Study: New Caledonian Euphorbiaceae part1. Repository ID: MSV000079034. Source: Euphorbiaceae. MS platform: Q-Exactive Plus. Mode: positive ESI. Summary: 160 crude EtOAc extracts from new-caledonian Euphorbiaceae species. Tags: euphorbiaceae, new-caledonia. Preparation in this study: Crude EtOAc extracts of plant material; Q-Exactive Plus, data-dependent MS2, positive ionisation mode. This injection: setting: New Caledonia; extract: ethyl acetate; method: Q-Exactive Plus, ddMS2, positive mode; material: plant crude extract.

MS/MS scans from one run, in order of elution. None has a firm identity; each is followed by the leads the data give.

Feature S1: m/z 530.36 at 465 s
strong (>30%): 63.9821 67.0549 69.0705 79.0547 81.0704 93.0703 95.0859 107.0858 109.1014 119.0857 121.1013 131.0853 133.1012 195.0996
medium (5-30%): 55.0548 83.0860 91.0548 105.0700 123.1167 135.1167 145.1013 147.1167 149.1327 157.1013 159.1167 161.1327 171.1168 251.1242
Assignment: Fragments with one fitting formula: 171.1168 C13H15+, 161.1327 C12H17+, 159.1167 C12H15+, 157.1013 C12H13+, 149.1327 C11H17+, 147.1167 C11H15+, 145.1013 C11H13+, 131.0853 C10H11+, 123.1167 C9H15+, 119.0857 C9H11+, 109.1014 C8H13+, 107.0858 C8H11+, 105.0700 C8H9+, 95.0859 C7H11+, 93.0703 C7H9+, 91.0548 C7H7+, 83.0860 C6H11+, 81.0704 C6H9+, 79.0547 C6H7+, 69.0705 C5H9+, 67.0549 C5H7+, 55.0548 C4H7+. Commonly read as 91.0548 (benzyl or tropylium), though other structures fit.

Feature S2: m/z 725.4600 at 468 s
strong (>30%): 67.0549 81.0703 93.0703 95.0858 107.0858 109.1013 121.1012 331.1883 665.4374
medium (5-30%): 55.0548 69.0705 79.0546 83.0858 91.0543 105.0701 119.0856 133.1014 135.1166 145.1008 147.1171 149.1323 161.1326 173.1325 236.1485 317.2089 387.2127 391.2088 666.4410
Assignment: Fragments with one fitting formula: 173.1325 C13H17+, 161.1326 C12H17+, 149.1323 C11H17+, 147.1171 C11H15+, 145.1008 C11H13+, 119.0856 C9H11+, 109.1013 C8H13+, 107.0858 C8H11+, 105.0701 C8H9+, 95.0858 C7H11+, 93.0703 C7H9+, 91.0543 C7H7+, 83.0858 C6H11+, 81.0703 C6H9+, 79.0546 C6H7+, 69.0705 C5H9+, 67.0549 C5H7+, 55.0548 C4H7+. Commonly read as 91.0543 (benzyl or tropylium), though other structures fit.

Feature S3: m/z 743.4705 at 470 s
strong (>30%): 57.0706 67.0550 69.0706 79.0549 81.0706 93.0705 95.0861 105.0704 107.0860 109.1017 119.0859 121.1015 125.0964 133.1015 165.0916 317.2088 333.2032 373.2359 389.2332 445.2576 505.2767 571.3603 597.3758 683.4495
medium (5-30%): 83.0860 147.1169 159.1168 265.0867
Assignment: Fragments with one fitting formula: 159.1168 C12H15+, 147.1169 C11H15+, 125.0964 C8H13O+, 119.0859 C9H11+, 109.1017 C8H13+, 107.0860 C8H11+, 105.0704 C8H9+, 95.0861 C7H11+, 93.0705 C7H9+, 83.0860 C6H11+, 81.0706 C6H9+, 79.0549 C6H7+, 69.0706 C5H9+, 67.0550 C5H7+, 57.0706 C4H9+.

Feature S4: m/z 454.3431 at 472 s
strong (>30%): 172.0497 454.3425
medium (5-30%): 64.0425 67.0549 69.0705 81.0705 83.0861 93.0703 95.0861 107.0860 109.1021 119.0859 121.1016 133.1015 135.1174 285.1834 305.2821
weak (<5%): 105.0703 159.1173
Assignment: Fragments with one fitting formula: 119.0859 C9H11+, 109.1021 C8H13+, 107.0860 C8H11+, 95.0861 C7H11+, 93.0703 C7H9+, 83.0861 C6H11+, 81.0705 C6H9+, 69.0705 C5H9+, 67.0549 C5H7+.

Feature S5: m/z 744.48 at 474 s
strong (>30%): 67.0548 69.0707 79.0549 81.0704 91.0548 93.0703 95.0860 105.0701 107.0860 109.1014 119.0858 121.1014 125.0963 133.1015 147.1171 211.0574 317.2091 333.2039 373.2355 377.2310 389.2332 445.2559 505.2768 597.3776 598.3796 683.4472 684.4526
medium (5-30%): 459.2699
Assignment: Fragments with one fitting formula: 147.1171 C11H15+, 125.0963 C8H13O+, 119.0858 C9H11+, 109.1014 C8H13+, 107.0860 C8H11+, 105.0701 C8H9+, 95.0860 C7H11+, 93.0703 C7H9+, 91.0548 C7H7+, 81.0704 C6H9+, 79.0549 C6H7+, 69.0707 C5H9+, 67.0548 C5H7+. Commonly read as 91.0548 (benzyl or tropylium), though other structures fit.

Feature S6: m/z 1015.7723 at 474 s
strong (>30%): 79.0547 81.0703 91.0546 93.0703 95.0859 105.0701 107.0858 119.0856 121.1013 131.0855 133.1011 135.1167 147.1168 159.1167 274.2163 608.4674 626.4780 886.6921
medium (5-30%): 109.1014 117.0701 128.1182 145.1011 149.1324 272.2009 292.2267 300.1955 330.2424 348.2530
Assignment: Fragments with one fitting formula: 159.1167 C12H15+, 149.1324 C11H17+, 147.1168 C11H15+, 145.1011 C11H13+, 131.0855 C10H11+, 128.1182 C6H14N3+, 119.0856 C9H11+, 117.0701 C9H9+, 109.1014 C8H13+, 107.0858 C8H11+, 105.0701 C8H9+, 95.0859 C7H11+, 93.0703 C7H9+, 91.0546 C7H7+, 81.0703 C6H9+, 79.0547 C6H7+. Commonly read as 91.0546 (benzyl or tropylium), though other structures fit.

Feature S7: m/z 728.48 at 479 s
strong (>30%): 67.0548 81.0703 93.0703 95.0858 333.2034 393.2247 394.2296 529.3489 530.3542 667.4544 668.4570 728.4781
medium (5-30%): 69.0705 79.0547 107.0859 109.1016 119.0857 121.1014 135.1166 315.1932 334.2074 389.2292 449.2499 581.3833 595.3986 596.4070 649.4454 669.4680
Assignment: Fragments with one fitting formula: 119.0857 C9H11+, 109.1016 C8H13+, 107.0859 C8H11+, 95.0858 C7H11+, 93.0703 C7H9+, 81.0703 C6H9+, 79.0547 C6H7+, 69.0705 C5H9+, 67.0548 C5H7+.

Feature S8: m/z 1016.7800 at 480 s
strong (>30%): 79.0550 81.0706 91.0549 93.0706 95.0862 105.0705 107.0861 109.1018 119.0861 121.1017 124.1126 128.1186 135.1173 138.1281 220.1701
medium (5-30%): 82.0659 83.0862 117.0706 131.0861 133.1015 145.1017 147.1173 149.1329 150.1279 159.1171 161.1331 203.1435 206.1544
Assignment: Fragments with one fitting formula: 161.1331 C12H17+, 159.1171 C12H15+, 150.1279 C10H16N+, 149.1329 C11H17+, 147.1173 C11H15+, 145.1017 C11H13+, 138.1281 C9H16N+, 131.0861 C10H11+, 128.1186 C6H14N3+, 124.1126 C8H14N+, 119.0861 C9H11+, 117.0706 C9H9+, 109.1018 C8H13+, 107.0861 C8H11+, 105.0705 C8H9+, 95.0862 C7H11+, 93.0706 C7H9+, 91.0549 C7H7+, 83.0862 C6H11+, 82.0659 C5H8N+, 81.0706 C6H9+, 79.0550 C6H7+. Commonly read as 91.0549 (benzyl or tropylium), though other structures fit.

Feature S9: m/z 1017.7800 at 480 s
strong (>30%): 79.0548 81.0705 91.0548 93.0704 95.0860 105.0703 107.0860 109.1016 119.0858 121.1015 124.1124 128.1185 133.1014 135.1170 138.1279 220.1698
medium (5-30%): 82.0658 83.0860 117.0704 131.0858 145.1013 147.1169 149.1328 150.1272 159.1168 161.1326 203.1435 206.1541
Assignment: Fragments with one fitting formula: 161.1326 C12H17+, 159.1168 C12H15+, 149.1328 C11H17+, 147.1169 C11H15+, 145.1013 C11H13+, 138.1279 C9H16N+, 131.0858 C10H11+, 128.1185 C6H14N3+, 124.1124 C8H14N+, 119.0858 C9H11+, 117.0704 C9H9+, 109.1016 C8H13+, 107.0860 C8H11+, 105.0703 C8H9+, 95.0860 C7H11+, 93.0704 C7H9+, 91.0548 C7H7+, 83.0860 C6H11+, 82.0658 C5H8N+, 81.0705 C6H9+, 79.0548 C6H7+. Commonly read as 91.0548 (benzyl or tropylium), though other structures fit.

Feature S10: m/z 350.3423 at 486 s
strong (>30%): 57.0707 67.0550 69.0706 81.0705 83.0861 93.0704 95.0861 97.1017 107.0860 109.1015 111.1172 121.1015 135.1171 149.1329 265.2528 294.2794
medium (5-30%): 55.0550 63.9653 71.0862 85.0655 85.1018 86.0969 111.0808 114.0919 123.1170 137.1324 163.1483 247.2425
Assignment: Fragments with one fitting formula: 163.1483 C12H19+, 149.1329 C11H17+, 137.1324 C10H17+, 123.1170 C9H15+, 114.0919 C6H12NO+, 111.1172 C8H15+, 111.0808 C7H11O+, 109.1015 C8H13+, 107.0860 C8H11+, 97.1017 C7H13+, 95.0861 C7H11+, 93.0704 C7H9+, 86.0969 C5H12N+, 85.1018 C6H13+, 85.0655 C5H9O+, 83.0861 C6H11+, 81.0705 C6H9+, 71.0862 C5H11+, 69.0706 C5H9+, 67.0550 C5H7+, 57.0707 C4H9+, 55.0550 C4H7+.

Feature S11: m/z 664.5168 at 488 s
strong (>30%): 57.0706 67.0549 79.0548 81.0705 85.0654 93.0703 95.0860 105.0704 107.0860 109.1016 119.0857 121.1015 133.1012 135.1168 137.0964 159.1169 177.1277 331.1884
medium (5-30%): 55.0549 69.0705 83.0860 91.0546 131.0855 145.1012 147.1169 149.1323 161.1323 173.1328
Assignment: Fragments with one fitting formula: 173.1328 C13H17+, 161.1323 C12H17+, 159.1169 C12H15+, 149.1323 C11H17+, 147.1169 C11H15+, 145.1012 C11H13+, 137.0964 C9H13O+, 131.0855 C10H11+, 119.0857 C9H11+, 109.1016 C8H13+, 107.0860 C8H11+, 105.0704 C8H9+, 95.0860 C7H11+, 93.0703 C7H9+, 91.0546 C7H7+, 85.0654 C5H9O+, 83.0860 C6H11+, 81.0705 C6H9+, 79.0548 C6H7+, 69.0705 C5H9+, 67.0549 C5H7+, 57.0706 C4H9+, 55.0549 C4H7+. Commonly read as 91.0546 (benzyl or tropylium), though other structures fit.

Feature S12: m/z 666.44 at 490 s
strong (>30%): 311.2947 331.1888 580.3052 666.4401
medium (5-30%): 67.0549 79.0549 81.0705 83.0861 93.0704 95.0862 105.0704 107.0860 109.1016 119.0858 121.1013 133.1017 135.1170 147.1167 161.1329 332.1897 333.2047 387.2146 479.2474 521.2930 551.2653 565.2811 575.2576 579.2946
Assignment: Fragments with one fitting formula: 161.1329 C12H17+, 147.1167 C11H15+, 119.0858 C9H11+, 109.1016 C8H13+, 107.0860 C8H11+, 105.0704 C8H9+, 95.0862 C7H11+, 93.0704 C7H9+, 83.0861 C6H11+, 81.0705 C6H9+, 79.0549 C6H7+, 67.0549 C5H7+.

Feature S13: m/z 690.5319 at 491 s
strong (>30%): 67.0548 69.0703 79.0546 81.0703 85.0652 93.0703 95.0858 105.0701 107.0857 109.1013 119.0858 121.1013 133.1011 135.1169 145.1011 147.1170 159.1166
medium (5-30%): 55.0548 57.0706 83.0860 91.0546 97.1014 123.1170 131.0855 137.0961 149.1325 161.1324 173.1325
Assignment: Fragments with one fitting formula: 173.1325 C13H17+, 161.1324 C12H17+, 159.1166 C12H15+, 149.1325 C11H17+, 147.1170 C11H15+, 145.1011 C11H13+, 131.0855 C10H11+, 123.1170 C9H15+, 119.0858 C9H11+, 109.1013 C8H13+, 107.0857 C8H11+, 105.0701 C8H9+, 97.1014 C7H13+, 95.0858 C7H11+, 93.0703 C7H9+, 91.0546 C7H7+, 85.0652 C5H9O+, 83.0860 C6H11+, 81.0703 C6H9+, 79.0546 C6H7+, 69.0703 C5H9+, 67.0548 C5H7+, 57.0706 C4H9+, 55.0548 C4H7+. Commonly read as 91.0546 (benzyl or tropylium), though other structures fit.

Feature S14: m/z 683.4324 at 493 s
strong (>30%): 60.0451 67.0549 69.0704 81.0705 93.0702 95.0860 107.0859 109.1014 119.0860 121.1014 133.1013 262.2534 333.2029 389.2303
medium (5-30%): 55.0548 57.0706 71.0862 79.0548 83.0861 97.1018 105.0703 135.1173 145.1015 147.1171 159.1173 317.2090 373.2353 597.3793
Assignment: Fragments with one fitting formula: 159.1173 C12H15+, 147.1171 C11H15+, 145.1015 C11H13+, 119.0860 C9H11+, 109.1014 C8H13+, 107.0859 C8H11+, 105.0703 C8H9+, 97.1018 C7H13+, 95.0860 C7H11+, 93.0702 C7H9+, 83.0861 C6H11+, 81.0705 C6H9+, 79.0548 C6H7+, 71.0862 C5H11+, 69.0704 C5H9+, 67.0549 C5H7+, 60.0451 C2H6NO+, 57.0706 C4H9+, 55.0548 C4H7+.

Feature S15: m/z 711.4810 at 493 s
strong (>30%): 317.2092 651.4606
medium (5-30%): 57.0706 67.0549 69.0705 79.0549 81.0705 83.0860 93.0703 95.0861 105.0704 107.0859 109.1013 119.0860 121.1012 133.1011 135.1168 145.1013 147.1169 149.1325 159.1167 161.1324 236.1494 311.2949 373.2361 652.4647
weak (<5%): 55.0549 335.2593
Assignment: Fragments with one fitting formula: 161.1324 C12H17+, 159.1167 C12H15+, 149.1325 C11H17+, 147.1169 C11H15+, 145.1013 C11H13+, 119.0860 C9H11+, 109.1013 C8H13+, 107.0859 C8H11+, 105.0704 C8H9+, 95.0861 C7H11+, 93.0703 C7H9+, 83.0860 C6H11+, 81.0705 C6H9+, 79.0549 C6H7+, 69.0705 C5H9+, 67.0549 C5H7+, 57.0706 C4H9+.

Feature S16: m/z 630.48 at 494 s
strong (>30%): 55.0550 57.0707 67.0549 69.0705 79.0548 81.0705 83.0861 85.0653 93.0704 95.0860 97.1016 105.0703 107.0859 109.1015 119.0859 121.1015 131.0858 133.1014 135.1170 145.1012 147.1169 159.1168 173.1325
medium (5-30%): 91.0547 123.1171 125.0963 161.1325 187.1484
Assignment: Fragments with one fitting formula: 173.1325 C13H17+, 161.1325 C12H17+, 159.1168 C12H15+, 147.1169 C11H15+, 145.1012 C11H13+, 131.0858 C10H11+, 125.0963 C8H13O+, 123.1171 C9H15+, 119.0859 C9H11+, 109.1015 C8H13+, 107.0859 C8H11+, 105.0703 C8H9+, 97.1016 C7H13+, 95.0860 C7H11+, 93.0704 C7H9+, 91.0547 C7H7+, 85.0653 C5H9O+, 83.0861 C6H11+, 81.0705 C6H9+, 79.0548 C6H7+, 69.0705 C5H9+, 67.0549 C5H7+, 57.0707 C4H9+, 55.0550 C4H7+. Commonly read as 91.0547 (benzyl or tropylium), though other structures fit.

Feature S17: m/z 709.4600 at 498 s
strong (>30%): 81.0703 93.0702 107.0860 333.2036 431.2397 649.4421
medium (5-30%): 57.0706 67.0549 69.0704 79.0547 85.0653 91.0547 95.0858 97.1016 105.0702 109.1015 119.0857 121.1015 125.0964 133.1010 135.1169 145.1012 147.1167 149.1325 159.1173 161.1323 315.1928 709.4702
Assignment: Fragments with one fitting formula: 161.1323 C12H17+, 159.1173 C12H15+, 149.1325 C11H17+, 147.1167 C11H15+, 145.1012 C11H13+, 125.0964 C8H13O+, 119.0857 C9H11+, 109.1015 C8H13+, 107.0860 C8H11+, 105.0702 C8H9+, 97.1016 C7H13+, 95.0858 C7H11+, 93.0702 C7H9+, 91.0547 C7H7+, 85.0653 C5H9O+, 81.0703 C6H9+, 79.0547 C6H7+, 69.0704 C5H9+, 67.0549 C5H7+, 57.0706 C4H9+.

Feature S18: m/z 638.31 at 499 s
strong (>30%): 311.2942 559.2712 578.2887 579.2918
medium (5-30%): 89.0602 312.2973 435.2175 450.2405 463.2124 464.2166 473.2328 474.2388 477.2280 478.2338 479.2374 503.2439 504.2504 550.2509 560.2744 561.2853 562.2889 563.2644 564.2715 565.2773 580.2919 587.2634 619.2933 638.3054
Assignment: Fragments with one fitting formula: 89.0602 C4H9O2+.

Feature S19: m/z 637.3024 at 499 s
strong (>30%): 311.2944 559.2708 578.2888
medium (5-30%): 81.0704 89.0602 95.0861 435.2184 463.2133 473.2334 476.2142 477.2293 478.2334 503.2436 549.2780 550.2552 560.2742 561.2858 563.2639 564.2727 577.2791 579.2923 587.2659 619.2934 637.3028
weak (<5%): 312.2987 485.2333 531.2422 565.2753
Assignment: Fragments with one fitting formula: 95.0861 C7H11+, 89.0602 C4H9O2+, 81.0704 C6H9+.
